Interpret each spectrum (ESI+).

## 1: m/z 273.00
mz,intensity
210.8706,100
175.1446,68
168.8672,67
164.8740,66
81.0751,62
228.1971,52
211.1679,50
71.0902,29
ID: Reads as inorganic or metal-containing ion. A better scan would help confirm this. RT = 16.8 min

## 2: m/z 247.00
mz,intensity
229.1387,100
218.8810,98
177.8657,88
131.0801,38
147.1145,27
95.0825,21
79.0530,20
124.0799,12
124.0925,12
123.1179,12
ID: Reads as inorganic or metal-containing ion. A better scan would help confirm this. RT = 16.8 min

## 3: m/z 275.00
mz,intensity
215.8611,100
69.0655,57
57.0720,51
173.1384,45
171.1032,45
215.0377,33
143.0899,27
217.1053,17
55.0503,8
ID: Reads as inorganic or metal-containing ion. A better scan would help confirm this. RT = 16.8 min

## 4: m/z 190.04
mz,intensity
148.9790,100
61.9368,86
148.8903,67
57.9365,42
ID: Reads as inorganic or metal-containing ion. A better scan would help confirm this. RT = 16.8 min

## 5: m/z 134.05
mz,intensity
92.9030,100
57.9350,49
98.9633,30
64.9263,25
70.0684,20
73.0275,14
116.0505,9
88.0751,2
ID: Reads as inorganic or metal-containing ion. RT = 16.8 min

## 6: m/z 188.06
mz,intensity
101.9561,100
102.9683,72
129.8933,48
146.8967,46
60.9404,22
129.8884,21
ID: Reads as inorganic or metal-containing ion. RT = 16.8 min

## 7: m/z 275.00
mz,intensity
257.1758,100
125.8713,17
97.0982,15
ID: Reads as inorganic or metal-containing ion. A better scan would help confirm this. RT = 16.7 min

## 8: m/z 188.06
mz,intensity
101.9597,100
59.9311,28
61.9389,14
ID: Reads as inorganic or metal-containing ion. A better scan would help confirm this. RT = 16.8 min

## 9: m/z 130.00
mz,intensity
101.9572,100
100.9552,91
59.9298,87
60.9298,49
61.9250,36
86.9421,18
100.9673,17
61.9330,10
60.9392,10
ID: Reads as inorganic or metal-containing ion. RT = 16.8 min

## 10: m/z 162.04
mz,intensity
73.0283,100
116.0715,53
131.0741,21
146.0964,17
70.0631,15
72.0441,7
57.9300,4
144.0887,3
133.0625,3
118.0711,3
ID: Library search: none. No formula scored well. Low-mass fragments fit 73.0283 C3H5O2+, 72.0441 C3H6NO+. RT = 16.8 min

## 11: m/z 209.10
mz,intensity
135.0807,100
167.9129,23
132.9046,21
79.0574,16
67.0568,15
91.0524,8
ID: Reads as inorganic or metal-containing ion. A better scan would help confirm this. RT = 16.8 min

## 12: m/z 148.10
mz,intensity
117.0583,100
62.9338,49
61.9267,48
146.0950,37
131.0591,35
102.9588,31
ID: Reads as inorganic or metal-containing ion. A better scan would help confirm this. RT = 16.8 min

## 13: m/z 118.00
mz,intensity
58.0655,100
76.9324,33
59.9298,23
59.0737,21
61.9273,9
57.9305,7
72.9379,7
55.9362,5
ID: Reads as inorganic or metal-containing ion. A better scan would help confirm this. RT = 16.8 min

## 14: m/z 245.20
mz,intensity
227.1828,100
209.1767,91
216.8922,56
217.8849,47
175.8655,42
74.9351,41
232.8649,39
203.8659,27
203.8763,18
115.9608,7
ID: Reads as inorganic or metal-containing ion. A better scan would help confirm this. RT = 16.8 min

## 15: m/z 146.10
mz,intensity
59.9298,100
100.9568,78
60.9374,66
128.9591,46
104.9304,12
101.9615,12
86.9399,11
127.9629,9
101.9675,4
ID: Reads as inorganic or metal-containing ion. RT = 16.8 min

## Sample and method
Organism or sample type: Mus musculus
MS platform: ABI Sciex 5600 TripleTOF
Study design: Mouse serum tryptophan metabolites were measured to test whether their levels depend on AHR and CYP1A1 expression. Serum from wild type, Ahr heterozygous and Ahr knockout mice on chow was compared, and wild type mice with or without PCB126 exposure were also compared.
Sample metadata: material: serum; treatment: none (chow diet); genotype: Ahr heterozygous (Ahr+/-); chromatography: Reversed phase; ACQUITY UPLC BEH C18 (100 x 2.1mm,1.7um)
Data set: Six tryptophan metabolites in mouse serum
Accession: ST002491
